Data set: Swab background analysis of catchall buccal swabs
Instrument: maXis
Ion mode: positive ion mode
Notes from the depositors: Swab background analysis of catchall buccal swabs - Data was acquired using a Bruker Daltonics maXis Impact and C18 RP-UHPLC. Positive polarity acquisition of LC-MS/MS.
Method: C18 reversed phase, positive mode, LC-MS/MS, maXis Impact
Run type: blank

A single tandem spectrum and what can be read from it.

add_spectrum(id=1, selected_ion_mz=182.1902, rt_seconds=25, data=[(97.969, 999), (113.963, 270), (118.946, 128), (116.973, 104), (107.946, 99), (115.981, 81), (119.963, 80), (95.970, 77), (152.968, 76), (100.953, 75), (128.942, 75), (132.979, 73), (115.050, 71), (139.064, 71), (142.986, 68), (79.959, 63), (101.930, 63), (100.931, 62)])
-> Ion formula probably C12H24N+. Much of the strong signal is not assigned to this ion.
